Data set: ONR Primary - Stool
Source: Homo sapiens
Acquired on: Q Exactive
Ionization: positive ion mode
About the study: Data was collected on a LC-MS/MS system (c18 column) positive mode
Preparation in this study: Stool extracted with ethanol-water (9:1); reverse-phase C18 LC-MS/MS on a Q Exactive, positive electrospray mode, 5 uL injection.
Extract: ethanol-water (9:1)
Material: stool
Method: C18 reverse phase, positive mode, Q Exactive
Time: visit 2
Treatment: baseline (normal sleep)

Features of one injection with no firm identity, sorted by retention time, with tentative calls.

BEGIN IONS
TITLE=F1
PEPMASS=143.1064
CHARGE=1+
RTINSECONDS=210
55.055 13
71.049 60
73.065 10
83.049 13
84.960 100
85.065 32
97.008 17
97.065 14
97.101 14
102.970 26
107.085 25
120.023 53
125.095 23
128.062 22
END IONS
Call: Fragments: 125.095 C8H13O+, 107.085 C8H11+, 85.065 C5H9O+, 71.049 C4H7O+. The ion is C8H15O2+.

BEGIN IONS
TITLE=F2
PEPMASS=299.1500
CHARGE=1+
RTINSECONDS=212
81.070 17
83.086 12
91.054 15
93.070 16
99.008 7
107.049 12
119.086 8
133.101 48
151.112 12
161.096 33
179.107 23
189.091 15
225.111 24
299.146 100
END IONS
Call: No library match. No confident formula. Low-mass fragments fit 151.112 C10H15O+, 133.101 C10H13+, 119.086 C9H11+, 107.049 C7H7O+, 93.070 C7H9+, 91.054 C7H7+, 83.086 C6H11+, 81.070 C6H9+.

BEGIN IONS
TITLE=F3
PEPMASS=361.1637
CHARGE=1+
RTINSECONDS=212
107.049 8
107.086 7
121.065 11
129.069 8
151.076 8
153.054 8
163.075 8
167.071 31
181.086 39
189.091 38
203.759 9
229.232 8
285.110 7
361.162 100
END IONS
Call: Possibly a dimer of the ion at 181.086. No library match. Ranked ion formulas (unconfirmed): C20H25O6+ 0.81. If right, neutral C20H24O6, [M+H]+. Under C20H25O6+: main product ions: 189.091 C12H13O2+, 181.086 C10H13O3+, 167.071 C9H11O3+, 121.065 C8H9O+.

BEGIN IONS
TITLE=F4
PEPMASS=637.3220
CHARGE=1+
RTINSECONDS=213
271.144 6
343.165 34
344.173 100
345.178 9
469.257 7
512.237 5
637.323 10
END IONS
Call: Ion formula probably C34H45N4O8+. This ion alone may not settle the call.

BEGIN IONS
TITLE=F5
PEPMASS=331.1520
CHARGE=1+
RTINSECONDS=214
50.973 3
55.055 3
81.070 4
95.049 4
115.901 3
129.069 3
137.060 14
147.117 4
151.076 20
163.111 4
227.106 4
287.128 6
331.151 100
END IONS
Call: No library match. No confident formula. Low-mass fragments fit 151.076 C9H11O2+, 147.117 C11H15+, 129.069 C10H9+, 95.049 C6H7O+, 81.070 C6H9+, 55.055 C4H7+.

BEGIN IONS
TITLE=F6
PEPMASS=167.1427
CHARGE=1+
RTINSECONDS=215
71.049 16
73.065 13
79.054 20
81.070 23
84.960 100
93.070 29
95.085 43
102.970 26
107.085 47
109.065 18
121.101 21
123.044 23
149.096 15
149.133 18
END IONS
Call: Fragment formulas: 107.085 C8H11+, 95.085 C7H11+, 93.070 C7H9+, 81.070 C6H9+. Ion C11H19O+, likely [M+H]+ of C11H18O; structure open.

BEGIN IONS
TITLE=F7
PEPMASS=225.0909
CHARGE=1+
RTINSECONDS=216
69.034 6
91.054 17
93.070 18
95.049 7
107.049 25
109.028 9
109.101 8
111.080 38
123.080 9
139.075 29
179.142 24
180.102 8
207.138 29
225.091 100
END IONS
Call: Peaks explained: 109.028 C6H5O2+, 107.049 C7H7O+, 95.049 C6H7O+, 93.070 C7H9+, 91.054 C7H7+, 69.034 C4H5O+. Ion C15H13O2+, likely [M+H]+ of C15H12O2; structure open.

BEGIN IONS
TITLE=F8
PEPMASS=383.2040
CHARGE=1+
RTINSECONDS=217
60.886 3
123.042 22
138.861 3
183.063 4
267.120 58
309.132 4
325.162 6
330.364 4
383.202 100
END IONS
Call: Fragment formulas: 325.162 C15H26NaO6+, 267.120 C12H20NaO5+, 183.063 C7H12NaO4+, 123.042 C5H8NaO2+. Tentatively Tributyl citrate, CCCCOC(=O)CC(O)(CC(=O)OCCCC)C(=O)OCCCC (C18H32O7, [M+Na]+).
Chance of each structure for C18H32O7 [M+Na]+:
Tributyl citrate, CCCCOC(=O)CC(O)(CC(=O)OCCCC)C(=O)OCCCC, p=0.61
other, p=0.39

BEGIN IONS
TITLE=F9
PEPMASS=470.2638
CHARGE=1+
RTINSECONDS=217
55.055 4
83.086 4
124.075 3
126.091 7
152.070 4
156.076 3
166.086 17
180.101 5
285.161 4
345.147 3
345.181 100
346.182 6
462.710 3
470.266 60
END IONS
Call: Ion formula probably C26H36N3O5+. Possibly formed in the source.

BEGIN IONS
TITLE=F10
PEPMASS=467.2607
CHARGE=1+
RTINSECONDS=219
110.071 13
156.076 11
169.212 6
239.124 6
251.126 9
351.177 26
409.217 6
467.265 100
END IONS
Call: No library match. No confident formula. Low-mass fragments fit 156.076 C6H10N3O2+, 110.071 C5H8N3+.

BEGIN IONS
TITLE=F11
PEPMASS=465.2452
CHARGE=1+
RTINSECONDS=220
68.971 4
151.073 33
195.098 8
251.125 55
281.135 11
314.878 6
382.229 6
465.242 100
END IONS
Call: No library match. No confident formula.

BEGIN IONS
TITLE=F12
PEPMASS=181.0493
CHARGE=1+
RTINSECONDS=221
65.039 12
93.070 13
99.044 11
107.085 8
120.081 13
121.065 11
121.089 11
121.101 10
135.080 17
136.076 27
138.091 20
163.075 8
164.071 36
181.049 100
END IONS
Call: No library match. No confident formula. Low-mass fragments fit 121.065 C8H9O+, 99.044 C5H7O2+, 93.070 C7H9+, 65.039 C5H5+.

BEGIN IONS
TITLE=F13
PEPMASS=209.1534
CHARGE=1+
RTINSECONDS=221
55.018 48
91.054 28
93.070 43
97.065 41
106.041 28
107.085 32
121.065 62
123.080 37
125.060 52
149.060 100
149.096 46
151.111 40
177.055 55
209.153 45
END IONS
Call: Peaks explained: 125.060 C7H9O2+, 121.065 C8H9O+. The ion is C13H21O2+.

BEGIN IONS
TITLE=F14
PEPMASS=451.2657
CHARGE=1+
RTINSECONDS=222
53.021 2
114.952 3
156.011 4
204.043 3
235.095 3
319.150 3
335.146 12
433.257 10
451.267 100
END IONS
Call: Assigned ions: 433.257 C23H38NaO6+, 335.146 C16H24NaO6+, 235.095 C11H16NaO4+. Ion formula probably C23H40NaO7+.

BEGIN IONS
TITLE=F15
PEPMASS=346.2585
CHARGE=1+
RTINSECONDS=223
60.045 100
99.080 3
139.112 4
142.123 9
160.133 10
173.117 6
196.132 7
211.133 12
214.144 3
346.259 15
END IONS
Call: Ion formula probably C18H36NO5+. This scan alone may not settle the call.

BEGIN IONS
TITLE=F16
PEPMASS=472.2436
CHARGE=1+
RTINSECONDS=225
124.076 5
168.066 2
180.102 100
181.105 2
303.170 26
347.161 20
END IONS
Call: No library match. Ranked ion formulas (unconfirmed): C25H34N3O6+ 0.44. Low-mass fragments fit 124.076 C7H10NO+.

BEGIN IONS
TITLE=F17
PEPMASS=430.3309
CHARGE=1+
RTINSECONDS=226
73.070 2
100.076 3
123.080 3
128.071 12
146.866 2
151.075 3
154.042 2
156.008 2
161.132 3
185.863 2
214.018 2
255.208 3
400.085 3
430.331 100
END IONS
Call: Assigned ions: 161.132 C12H17+, 128.071 C6H10NO2+. Ion formula probably C27H44NO3+.

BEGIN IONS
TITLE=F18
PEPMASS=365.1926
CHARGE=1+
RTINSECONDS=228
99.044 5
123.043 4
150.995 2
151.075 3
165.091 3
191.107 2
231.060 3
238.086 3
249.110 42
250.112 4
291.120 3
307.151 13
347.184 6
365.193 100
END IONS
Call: Ion formula probably C18H30NaO6+. This scan alone may not settle the call.

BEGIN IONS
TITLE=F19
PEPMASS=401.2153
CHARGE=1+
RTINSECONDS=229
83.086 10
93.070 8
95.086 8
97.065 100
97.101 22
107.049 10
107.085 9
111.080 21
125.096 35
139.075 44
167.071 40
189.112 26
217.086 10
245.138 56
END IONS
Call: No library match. Ranked ion formulas (unconfirmed): C20H33O8+ 0.24. Low-mass fragments fit 125.096 C8H13O+, 111.080 C7H11O+, 107.085 C8H11+, 107.049 C7H7O+, 97.101 C7H13+, 97.065 C6H9O+, 95.086 C7H11+, 83.086 C6H11+.

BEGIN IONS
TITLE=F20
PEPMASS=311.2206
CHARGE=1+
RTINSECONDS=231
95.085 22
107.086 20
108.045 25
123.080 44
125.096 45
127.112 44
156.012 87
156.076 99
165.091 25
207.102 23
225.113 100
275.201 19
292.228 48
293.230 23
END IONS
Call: The ion is C18H31O4+. This scan alone may not settle the call.

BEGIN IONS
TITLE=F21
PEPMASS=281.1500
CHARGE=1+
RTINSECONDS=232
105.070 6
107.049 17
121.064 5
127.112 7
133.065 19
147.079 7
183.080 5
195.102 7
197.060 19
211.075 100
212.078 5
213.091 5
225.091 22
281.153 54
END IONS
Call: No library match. No confident formula. Low-mass fragments fit 127.112 C8H15O+, 121.064 C8H9O+, 107.049 C7H7O+, 105.070 C8H9+.

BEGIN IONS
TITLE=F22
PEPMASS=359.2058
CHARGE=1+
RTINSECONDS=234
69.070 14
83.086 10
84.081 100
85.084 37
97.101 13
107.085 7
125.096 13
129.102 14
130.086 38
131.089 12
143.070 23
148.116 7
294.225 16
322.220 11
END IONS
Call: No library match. No confident formula. Low-mass fragments fit 143.070 C7H11O3+, 130.086 C6H12NO2+, 129.102 C6H13N2O+, 125.096 C8H13O+, 97.101 C7H13+, 84.081 C5H10N+, 83.086 C6H11+, 69.070 C5H9+.

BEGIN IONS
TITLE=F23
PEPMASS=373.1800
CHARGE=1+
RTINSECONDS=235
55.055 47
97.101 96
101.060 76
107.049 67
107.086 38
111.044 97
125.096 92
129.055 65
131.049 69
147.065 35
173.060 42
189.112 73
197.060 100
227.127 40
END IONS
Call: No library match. No confident formula. Low-mass fragments fit 129.055 C6H9O3+, 125.096 C8H13O+, 111.044 C6H7O2+, 107.086 C8H11+, 107.049 C7H7O+, 101.060 C5H9O2+, 97.101 C7H13+, 55.055 C4H7+.

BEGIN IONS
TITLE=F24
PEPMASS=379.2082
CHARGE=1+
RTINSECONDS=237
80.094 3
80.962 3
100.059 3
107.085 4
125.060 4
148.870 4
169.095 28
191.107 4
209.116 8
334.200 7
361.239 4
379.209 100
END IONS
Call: Ion formula probably C19H32NaO6+. This ion alone may not settle the call.

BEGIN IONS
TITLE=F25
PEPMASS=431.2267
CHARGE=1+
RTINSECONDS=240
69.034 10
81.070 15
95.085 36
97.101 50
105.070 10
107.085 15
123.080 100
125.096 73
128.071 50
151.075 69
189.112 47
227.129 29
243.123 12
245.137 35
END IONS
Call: Fragment formulas: 125.096 C8H13O+, 123.080 C8H11O+. Ion formula probably C21H35O9+.

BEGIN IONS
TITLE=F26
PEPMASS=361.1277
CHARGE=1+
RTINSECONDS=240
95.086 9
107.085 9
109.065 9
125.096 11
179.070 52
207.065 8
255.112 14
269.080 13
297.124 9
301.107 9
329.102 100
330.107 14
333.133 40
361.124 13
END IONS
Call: Ion C19H21O7+, likely [M+H]+ of C19H20O7; structure open.

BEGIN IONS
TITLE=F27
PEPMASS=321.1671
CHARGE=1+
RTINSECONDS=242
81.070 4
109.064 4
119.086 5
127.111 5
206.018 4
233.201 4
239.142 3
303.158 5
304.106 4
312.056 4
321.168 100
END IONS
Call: Fragments: 127.111 C8H15O+, 119.086 C9H11+. Ion formula probably C16H26NaO5+.

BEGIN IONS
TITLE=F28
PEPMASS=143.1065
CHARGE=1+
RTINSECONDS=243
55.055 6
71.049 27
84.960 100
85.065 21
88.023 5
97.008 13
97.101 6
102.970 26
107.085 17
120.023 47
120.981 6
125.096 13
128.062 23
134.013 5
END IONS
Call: Main product ions: 107.085 C8H11+, 85.065 C5H9O+, 71.049 C4H7O+. The ion is C8H15O2+. Much of the strong signal is not assigned to this ion.

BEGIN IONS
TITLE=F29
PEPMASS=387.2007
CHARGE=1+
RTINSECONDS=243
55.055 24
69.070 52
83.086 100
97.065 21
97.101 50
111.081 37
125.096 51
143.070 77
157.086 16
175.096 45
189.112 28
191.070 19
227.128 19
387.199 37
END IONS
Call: Peaks explained: 175.096 C8H15O4+, 143.070 C7H11O3+, 125.096 C8H13O+, 97.101 C7H13+, 83.086 C6H11+, 69.070 C5H9+. Ion C19H31O8+, likely [M+H]+ of C19H30O8; structure open.
